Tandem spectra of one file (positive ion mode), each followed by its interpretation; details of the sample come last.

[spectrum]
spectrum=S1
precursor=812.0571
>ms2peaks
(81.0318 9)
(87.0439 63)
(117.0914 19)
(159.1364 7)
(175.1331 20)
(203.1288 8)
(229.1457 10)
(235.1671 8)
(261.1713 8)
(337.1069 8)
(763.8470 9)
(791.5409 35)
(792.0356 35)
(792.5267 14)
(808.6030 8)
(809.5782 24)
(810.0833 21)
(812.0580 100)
Fragments with one fitting formula: 117.0914 C6H13O2+, 87.0439 C4H7O2+. No formula scored well. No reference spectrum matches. Eluted at 9.0 min.

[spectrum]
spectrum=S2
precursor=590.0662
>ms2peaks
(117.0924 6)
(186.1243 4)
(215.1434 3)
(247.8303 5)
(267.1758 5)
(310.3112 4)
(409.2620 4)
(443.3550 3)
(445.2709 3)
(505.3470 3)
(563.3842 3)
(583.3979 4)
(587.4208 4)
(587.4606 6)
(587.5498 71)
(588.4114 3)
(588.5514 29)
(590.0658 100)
Likely inorganic or metal-containing ion. (p = 0.80). Eluted at 9.1 min.

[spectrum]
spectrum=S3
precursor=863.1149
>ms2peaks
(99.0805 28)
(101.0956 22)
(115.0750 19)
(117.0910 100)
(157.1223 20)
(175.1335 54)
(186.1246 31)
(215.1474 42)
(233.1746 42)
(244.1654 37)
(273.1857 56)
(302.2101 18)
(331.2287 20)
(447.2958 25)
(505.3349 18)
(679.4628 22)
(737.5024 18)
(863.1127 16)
Fragments with one fitting formula: 99.0805 C6H11O+. No formula scored well. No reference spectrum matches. Eluted at 9.1 min.

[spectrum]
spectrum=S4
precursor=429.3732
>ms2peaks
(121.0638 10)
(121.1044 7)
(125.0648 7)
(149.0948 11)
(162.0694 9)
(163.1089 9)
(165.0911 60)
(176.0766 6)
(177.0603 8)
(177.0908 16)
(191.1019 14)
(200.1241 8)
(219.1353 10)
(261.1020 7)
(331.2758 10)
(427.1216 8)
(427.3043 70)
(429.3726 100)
The ion is C29H49O2+. Eluted at 9.1 min.

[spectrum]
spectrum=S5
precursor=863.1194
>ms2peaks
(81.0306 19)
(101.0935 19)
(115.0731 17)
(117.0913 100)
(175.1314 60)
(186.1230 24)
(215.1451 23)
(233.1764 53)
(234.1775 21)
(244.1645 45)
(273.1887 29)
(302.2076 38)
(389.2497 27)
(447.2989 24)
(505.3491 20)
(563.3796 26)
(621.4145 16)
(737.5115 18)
Fragments with one fitting formula: 117.0913 C6H13O2+. No formula scored well. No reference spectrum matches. Eluted at 9.1 min.

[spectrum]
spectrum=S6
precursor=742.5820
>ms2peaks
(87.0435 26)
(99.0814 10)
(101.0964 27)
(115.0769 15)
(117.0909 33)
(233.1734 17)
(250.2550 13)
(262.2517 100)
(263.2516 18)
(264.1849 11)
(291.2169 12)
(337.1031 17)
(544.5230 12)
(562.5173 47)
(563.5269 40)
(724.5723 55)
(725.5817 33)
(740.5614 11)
Likely formula C42H79NO9 ([M+H]+, ion C42H80NO9+). Class: Sphingolipids. (p = 0.83). Eluted at 9.0 min.
Fragment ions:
- 87.0435 C4H7O2+
- 99.0814 C6H11O+
- 101.0964 C6H13O+
- 117.0909 C6H13O2+
- 233.1734 C12H25O4+
- 262.2517 C18H32N+
- 291.2169 C15H31O5+
- 544.5230 C37H68O2+•
- 562.5173 C36H68NO3+
- 724.5723 C42H78NO8+ loss of H2O
- 725.5817 C42H79NO8+•

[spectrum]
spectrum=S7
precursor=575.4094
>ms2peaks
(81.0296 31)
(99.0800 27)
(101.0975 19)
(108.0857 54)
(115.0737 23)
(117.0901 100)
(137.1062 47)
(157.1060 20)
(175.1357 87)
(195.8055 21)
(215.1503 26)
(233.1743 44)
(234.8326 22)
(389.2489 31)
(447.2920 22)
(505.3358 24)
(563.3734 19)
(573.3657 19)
No formula scored well. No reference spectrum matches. Eluted at 9.2 min.

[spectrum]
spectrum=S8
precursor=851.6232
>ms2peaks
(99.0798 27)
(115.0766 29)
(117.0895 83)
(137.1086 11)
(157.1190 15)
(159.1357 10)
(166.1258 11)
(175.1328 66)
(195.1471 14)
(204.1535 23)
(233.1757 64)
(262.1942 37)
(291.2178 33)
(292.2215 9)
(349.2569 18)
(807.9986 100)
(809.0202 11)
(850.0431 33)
No formula scored well. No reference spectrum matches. Eluted at 9.1 min.

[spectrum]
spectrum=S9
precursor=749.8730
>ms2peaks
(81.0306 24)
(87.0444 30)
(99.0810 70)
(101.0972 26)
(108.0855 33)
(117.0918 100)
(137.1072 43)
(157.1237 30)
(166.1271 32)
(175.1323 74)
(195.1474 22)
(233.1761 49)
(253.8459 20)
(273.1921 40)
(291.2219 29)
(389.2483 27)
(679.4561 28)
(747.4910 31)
Fragments with one fitting formula: 137.1072 C8H13N2+, 117.0918 C6H13O2+, 99.0810 C6H11O+, 87.0444 C4H7O2+. No formula scored well. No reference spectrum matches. Eluted at 9.2 min.

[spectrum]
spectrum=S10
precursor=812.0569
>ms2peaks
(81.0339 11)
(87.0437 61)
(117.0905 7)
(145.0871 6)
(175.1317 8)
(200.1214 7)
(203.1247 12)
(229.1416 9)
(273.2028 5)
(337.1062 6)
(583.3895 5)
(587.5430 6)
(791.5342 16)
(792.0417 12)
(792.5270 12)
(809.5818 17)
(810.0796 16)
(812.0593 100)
Fragments with one fitting formula: 87.0437 C4H7O2+, 81.0339 C5H5O+. No formula scored well. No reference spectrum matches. Eluted at 9.0 min.

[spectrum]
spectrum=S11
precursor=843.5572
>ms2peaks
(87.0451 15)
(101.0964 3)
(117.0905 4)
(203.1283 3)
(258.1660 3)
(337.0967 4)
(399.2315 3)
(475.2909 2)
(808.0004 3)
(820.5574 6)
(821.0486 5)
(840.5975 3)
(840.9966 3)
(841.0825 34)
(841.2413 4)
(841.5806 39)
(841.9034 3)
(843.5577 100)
Fragments with one fitting formula: 101.0964 C6H13O+. No formula scored well. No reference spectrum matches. Eluted at 9.2 min.

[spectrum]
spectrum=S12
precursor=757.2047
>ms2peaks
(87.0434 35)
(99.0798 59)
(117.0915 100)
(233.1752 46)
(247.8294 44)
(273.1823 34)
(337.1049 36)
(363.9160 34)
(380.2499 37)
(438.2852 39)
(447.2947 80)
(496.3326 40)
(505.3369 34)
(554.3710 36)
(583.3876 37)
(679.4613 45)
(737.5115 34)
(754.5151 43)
Fragments with one fitting formula: 117.0915 C6H13O2+, 87.0434 C4H7O2+. No formula scored well. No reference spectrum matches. Eluted at 9.1 min.

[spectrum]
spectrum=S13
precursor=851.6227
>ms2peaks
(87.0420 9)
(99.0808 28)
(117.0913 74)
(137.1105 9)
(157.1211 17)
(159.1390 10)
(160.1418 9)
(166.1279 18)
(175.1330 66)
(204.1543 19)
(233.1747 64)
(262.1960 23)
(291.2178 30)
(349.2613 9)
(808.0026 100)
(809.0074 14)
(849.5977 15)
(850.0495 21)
Fragments with one fitting formula: 117.0913 C6H13O2+, 99.0808 C6H11O+. No formula scored well. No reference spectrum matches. Eluted at 9.1 min.

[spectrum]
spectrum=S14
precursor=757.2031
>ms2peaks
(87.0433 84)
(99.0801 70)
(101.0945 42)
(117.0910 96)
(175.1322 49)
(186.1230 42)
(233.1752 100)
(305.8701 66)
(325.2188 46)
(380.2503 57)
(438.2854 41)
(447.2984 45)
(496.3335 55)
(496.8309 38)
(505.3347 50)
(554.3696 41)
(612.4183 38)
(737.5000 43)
Fragments with one fitting formula: 87.0433 C4H7O2+. No formula scored well. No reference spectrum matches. Eluted at 9.1 min.

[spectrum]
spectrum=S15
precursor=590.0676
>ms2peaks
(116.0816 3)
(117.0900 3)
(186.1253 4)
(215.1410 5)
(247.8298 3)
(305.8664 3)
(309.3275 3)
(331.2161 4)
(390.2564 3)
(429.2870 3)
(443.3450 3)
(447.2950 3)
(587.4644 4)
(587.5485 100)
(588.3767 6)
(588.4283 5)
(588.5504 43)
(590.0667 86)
Likely inorganic or metal-containing ion. (p = 0.80). Eluted at 9.1 min.

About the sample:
Organism: Homo sapiens
Mass spectrometer: maXis
Preparation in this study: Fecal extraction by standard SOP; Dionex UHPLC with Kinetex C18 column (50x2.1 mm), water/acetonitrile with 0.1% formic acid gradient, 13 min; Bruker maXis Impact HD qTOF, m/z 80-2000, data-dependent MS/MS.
Material: feces
Data set: Danone fermentation study
Tags: fecal, fermentation, fermented foods
